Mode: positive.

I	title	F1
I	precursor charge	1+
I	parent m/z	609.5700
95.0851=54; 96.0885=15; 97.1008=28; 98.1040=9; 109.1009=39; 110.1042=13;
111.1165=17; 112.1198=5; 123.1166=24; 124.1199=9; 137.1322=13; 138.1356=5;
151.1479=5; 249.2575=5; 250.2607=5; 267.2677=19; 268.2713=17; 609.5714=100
Small ions: 151.1479 C11H19+, 137.1322 C10H17+, 123.1166 C9H15+, 111.1165 C8H15+, 109.1009 C8H13+, 97.1008 C7H13+, 95.0851 C7H11+. Candidate ion formulas, none certain: C40H78ClO+ (60% of fragment height). It comes off at 24.9 min.

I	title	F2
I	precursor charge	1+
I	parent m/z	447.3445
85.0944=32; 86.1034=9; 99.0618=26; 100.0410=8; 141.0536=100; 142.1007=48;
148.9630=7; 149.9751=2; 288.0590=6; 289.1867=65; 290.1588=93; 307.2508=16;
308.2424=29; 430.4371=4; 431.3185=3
Tentative composition C28H47O4+. Some main peaks are unassigned, so the spectrum may be mixed. It comes off at 25.3 min.

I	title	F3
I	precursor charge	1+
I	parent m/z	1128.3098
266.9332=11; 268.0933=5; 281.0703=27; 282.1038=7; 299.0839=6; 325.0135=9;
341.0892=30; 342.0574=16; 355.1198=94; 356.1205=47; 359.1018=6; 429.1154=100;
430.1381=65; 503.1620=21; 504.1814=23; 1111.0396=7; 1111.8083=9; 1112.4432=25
Reads as siloxane background ion. A better scan would help confirm this. It comes off at 25.4 min.

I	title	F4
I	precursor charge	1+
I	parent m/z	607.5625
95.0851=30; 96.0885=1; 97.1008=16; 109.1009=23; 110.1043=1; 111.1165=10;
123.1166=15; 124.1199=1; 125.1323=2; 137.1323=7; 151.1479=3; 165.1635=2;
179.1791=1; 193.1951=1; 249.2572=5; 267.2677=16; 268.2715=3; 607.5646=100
Composition C39H75O4+; not identified further. Likely class: Glycerolipids. It comes off at 24.8 min.
Peaks: 607.5646 = C39H75O4+ precursor | 267.2677 = C18H35O+ | 249.2572 = C18H33+ | 165.1635 = C12H21+ | 151.1479 = C11H19+ | 137.1323 = C10H17+ | 125.1323 = C9H17+ | 123.1166 = C9H15+ | 111.1165 = C8H15+ | 109.1009 = C8H13+ | 97.1008 = C7H13+ | 95.0851 = C7H11+

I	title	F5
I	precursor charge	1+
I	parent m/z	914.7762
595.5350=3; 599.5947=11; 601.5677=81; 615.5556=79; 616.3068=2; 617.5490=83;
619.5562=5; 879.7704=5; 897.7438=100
Tentative composition C57H104NO7+. It comes off at 25.2 min.

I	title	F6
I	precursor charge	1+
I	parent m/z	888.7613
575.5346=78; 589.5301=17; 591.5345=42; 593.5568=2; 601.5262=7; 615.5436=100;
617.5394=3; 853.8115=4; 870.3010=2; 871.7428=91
Composition C55H102NO7+; not identified further. A better scan would help confirm this. It comes off at 25.2 min.

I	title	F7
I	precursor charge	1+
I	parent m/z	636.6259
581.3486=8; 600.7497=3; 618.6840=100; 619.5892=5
Reads as inorganic or metal-containing ion. It comes off at 24.7 min.

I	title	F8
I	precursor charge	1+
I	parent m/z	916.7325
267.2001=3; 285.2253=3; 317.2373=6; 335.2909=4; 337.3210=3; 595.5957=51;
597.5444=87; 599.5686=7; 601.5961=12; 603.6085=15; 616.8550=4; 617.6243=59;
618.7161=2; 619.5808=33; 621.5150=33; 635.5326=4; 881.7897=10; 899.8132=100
Tentative composition C59H98NO6+. It comes off at 25.6 min.

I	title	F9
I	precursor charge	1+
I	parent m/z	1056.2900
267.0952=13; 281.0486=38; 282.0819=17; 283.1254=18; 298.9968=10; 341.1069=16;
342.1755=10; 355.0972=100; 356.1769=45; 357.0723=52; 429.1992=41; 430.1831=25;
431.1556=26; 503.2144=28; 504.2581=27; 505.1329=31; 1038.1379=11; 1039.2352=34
Reads as siloxane background ion. A better scan would help confirm this. It comes off at 25.0 min.

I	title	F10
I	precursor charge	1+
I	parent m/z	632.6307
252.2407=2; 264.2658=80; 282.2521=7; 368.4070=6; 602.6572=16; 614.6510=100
Tentative composition C42H82NO2+. A better scan would help confirm this. Some main peaks are unassigned, so the spectrum may be mixed. It comes off at 25.3 min.

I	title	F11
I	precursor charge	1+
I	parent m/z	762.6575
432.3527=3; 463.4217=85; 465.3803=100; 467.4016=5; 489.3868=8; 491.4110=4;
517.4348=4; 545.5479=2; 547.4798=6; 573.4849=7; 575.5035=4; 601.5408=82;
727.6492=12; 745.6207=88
Tentative composition C47H88NO6+. It comes off at 25.3 min.

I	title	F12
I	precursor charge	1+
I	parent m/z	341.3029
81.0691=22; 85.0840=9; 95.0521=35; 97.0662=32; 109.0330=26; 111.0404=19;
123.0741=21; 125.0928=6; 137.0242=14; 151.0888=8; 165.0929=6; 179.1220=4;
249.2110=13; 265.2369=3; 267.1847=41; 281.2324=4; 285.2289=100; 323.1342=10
Tentative composition C21H41O3+. A better scan would help confirm this. Some main peaks are unassigned, so the spectrum may be mixed. It comes off at 24.9 min.

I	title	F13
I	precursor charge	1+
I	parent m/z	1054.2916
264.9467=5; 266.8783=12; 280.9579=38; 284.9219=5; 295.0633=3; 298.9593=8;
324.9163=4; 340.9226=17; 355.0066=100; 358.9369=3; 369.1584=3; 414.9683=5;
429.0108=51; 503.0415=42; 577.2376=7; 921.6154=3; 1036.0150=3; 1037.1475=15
Reads as siloxane background ion. A better scan would help confirm this. It comes off at 25.0 min.

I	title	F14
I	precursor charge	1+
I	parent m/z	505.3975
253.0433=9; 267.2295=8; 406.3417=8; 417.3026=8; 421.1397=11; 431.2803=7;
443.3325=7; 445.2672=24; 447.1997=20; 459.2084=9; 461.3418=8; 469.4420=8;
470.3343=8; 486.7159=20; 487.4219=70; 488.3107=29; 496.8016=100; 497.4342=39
Tentative composition C30H53N2O4+. A better scan would help confirm this. Some main peaks are unassigned, so the spectrum may be mixed. It comes off at 25.5 min.

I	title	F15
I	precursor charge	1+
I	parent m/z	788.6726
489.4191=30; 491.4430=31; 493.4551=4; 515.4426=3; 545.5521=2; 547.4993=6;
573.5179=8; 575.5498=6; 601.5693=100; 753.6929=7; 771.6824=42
Tentative composition C49H90NO6+. It comes off at 25.6 min.

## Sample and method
Source: Homo sapiens
MS platform: LTQ Velos ETD
Study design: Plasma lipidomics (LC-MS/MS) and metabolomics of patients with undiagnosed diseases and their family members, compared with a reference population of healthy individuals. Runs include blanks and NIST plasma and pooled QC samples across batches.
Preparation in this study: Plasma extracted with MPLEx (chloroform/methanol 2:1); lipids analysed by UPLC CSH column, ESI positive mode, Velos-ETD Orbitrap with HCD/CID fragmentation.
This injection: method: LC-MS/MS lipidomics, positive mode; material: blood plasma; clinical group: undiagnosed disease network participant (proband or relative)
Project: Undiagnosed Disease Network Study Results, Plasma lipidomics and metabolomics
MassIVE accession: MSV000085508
